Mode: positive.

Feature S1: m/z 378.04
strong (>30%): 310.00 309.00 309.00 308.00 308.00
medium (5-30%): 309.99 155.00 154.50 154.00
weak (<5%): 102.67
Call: Composition C15H17Cl3N3O2+; not identified further. What was isolated is the M+2 isotope of that ion. Retention 13.6 min. Collision energy 35.

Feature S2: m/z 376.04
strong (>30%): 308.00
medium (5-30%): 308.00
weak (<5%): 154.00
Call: Tentatively Prochloraz, CCCN(CCOc1c(Cl)cc(Cl)cc1Cl)C(=O)n1ccnc1 (C15H16Cl3N3O2, [M+H]+). A better scan would help confirm this. Estimated probability 0.57. Retention 35.9 min. Collision energy 35.
Structure candidates for C15H16Cl3N3O2 [M+H]+, most likely first: 0.57 Prochloraz, CCCN(CCOc1c(Cl)cc(Cl)cc1Cl)C(=O)n1ccnc1 | 0.43 not listed

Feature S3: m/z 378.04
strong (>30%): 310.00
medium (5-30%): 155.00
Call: Best ion formula, uncertain: C15H17Cl3N3O2+. What was isolated is the M+2 isotope of that ion. Retention 43.0 min. Collision energy 35.

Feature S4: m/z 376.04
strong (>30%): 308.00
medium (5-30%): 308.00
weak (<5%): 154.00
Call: Tentatively Prochloraz, CCCN(CCOc1c(Cl)cc(Cl)cc1Cl)C(=O)n1ccnc1 (C15H16Cl3N3O2, [M+H]+). This spectrum alone may not be enough to confirm it. Estimated probability 0.53. Retention 44.4 min. Collision energy 35.
Structure candidates for C15H16Cl3N3O2 [M+H]+, most likely first: 0.53 Prochloraz, CCCN(CCOc1c(Cl)cc(Cl)cc1Cl)C(=O)n1ccnc1 | 0.47 not listed

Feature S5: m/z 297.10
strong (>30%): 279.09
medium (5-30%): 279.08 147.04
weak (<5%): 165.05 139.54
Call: Best ion formula, uncertain: C14H17O7+. This spectrum alone may not be enough to confirm it. Estimated probability 0.79. Retention 35.2 min. Collision energy 35.

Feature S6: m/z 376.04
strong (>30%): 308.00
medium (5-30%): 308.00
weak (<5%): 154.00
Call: Prochloraz, CCCN(CCOc1c(Cl)cc(Cl)cc1Cl)C(=O)n1ccnc1; C15H16Cl3N3O2, [M+H]+. No standard was run. A better scan would help confirm this. Estimated probability 0.91. Retention 38.6 min. Collision energy 35.
Structure candidates for C15H16Cl3N3O2 [M+H]+, most likely first: 0.91 Prochloraz, CCCN(CCOc1c(Cl)cc(Cl)cc1Cl)C(=O)n1ccnc1 | 0.09 not listed

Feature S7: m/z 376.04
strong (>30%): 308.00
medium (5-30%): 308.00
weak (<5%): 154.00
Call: Likely Prochloraz, CCCN(CCOc1c(Cl)cc(Cl)cc1Cl)C(=O)n1ccnc1 (C15H16Cl3N3O2, [M+H]+). Class: Phenol ethers. A better scan would help confirm this. Estimated probability 0.88. Retention 13.6 min. Collision energy 35.
Structure candidates for C15H16Cl3N3O2 [M+H]+, most likely first: 0.88 Prochloraz, CCCN(CCOc1c(Cl)cc(Cl)cc1Cl)C(=O)n1ccnc1 | 0.12 not listed

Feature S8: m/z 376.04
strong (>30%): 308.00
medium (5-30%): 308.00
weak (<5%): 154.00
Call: Prochloraz, CCCN(CCOc1c(Cl)cc(Cl)cc1Cl)C(=O)n1ccnc1; C15H16Cl3N3O2, [M+H]+. No standard was run. A better scan would help confirm this. Estimated probability 0.91. Retention 30.7 min. Collision energy 35.
Structure candidates for C15H16Cl3N3O2 [M+H]+, most likely first: 0.91 Prochloraz, CCCN(CCOc1c(Cl)cc(Cl)cc1Cl)C(=O)n1ccnc1 | 0.09 not listed

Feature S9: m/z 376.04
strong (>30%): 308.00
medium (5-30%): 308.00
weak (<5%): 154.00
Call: Prochloraz, CCCN(CCOc1c(Cl)cc(Cl)cc1Cl)C(=O)n1ccnc1; C15H16Cl3N3O2, [M+H]+. No standard was run. A better scan would help confirm this. Estimated probability 0.91. Retention 20.8 min. Collision energy 35.
Structure candidates for C15H16Cl3N3O2 [M+H]+, most likely first: 0.91 Prochloraz, CCCN(CCOc1c(Cl)cc(Cl)cc1Cl)C(=O)n1ccnc1 | 0.09 not listed

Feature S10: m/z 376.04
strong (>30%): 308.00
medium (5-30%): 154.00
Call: Likely Prochloraz, CCCN(CCOc1c(Cl)cc(Cl)cc1Cl)C(=O)n1ccnc1 (C15H16Cl3N3O2, [M+H]+). Class: Phenol ethers. A better scan would help confirm this. Estimated probability 0.88. Retention 12.6 min. Collision energy 35.
Structure candidates for C15H16Cl3N3O2 [M+H]+, most likely first: 0.88 Prochloraz, CCCN(CCOc1c(Cl)cc(Cl)cc1Cl)C(=O)n1ccnc1 | 0.12 not listed

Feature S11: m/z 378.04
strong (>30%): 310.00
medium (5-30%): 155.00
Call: Best ion formula, uncertain: C15H17Cl3N3O2+. What was isolated is the M+2 isotope of that ion. Retention 32.4 min. Collision energy 35.

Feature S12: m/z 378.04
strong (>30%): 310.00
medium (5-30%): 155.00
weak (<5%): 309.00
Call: Best ion formula, uncertain: C15H17Cl3N3O2+. What was isolated is the M+2 isotope of that ion. Retention 44.9 min. Collision energy 35.

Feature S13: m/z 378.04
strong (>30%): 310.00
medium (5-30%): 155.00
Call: Best ion formula, uncertain: C15H17Cl3N3O2+. What was isolated is the M+2 isotope of that ion. Retention 37.2 min. Collision energy 35.

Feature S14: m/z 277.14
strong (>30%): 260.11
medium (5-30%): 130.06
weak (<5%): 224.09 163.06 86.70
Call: Composition C11H21N2O6+; not identified further. A better scan would help confirm this. Estimated probability 0.96. Retention 18.7 min. Collision energy 35.

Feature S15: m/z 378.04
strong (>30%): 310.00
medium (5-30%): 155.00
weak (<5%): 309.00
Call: Best ion formula, uncertain: C15H17Cl3N3O2+. What was isolated is the M+2 isotope of that ion. Retention 42.0 min. Collision energy 35.

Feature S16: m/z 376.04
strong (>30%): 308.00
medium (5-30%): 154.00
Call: Likely Prochloraz, CCCN(CCOc1c(Cl)cc(Cl)cc1Cl)C(=O)n1ccnc1 (C15H16Cl3N3O2, [M+H]+). Class: Phenol ethers. A better scan would help confirm this. Estimated probability 0.88. Retention 7.1 min. Collision energy 35.
Structure candidates for C15H16Cl3N3O2 [M+H]+, most likely first: 0.88 Prochloraz, CCCN(CCOc1c(Cl)cc(Cl)cc1Cl)C(=O)n1ccnc1 | 0.12 not listed

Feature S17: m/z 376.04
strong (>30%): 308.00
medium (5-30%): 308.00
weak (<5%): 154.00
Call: Prochloraz, CCCN(CCOc1c(Cl)cc(Cl)cc1Cl)C(=O)n1ccnc1; C15H16Cl3N3O2, [M+H]+. No standard was run. A better scan would help confirm this. Estimated probability 0.91. Retention 36.5 min. Collision energy 35.
Structure candidates for C15H16Cl3N3O2 [M+H]+, most likely first: 0.91 Prochloraz, CCCN(CCOc1c(Cl)cc(Cl)cc1Cl)C(=O)n1ccnc1 | 0.09 not listed

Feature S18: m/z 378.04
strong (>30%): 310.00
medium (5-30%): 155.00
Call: Best ion formula, uncertain: C15H17Cl3N3O2+. What was isolated is the M+2 isotope of that ion. Retention 38.1 min. Collision energy 35.

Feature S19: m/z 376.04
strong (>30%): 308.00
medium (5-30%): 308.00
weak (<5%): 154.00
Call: Prochloraz, CCCN(CCOc1c(Cl)cc(Cl)cc1Cl)C(=O)n1ccnc1; C15H16Cl3N3O2, [M+H]+. No standard was run. A better scan would help confirm this. Estimated probability 0.91. Retention 14.6 min. Collision energy 35.
Structure candidates for C15H16Cl3N3O2 [M+H]+, most likely first: 0.91 Prochloraz, CCCN(CCOc1c(Cl)cc(Cl)cc1Cl)C(=O)n1ccnc1 | 0.09 not listed

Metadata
Species named by the depositors: Lotus japonicus
Instrument: LTQ-FT (Thermo Fisher Scientific)
This injection: tissue: leaf; organism: Lotus japonicus; ecotype: MG-20
Study: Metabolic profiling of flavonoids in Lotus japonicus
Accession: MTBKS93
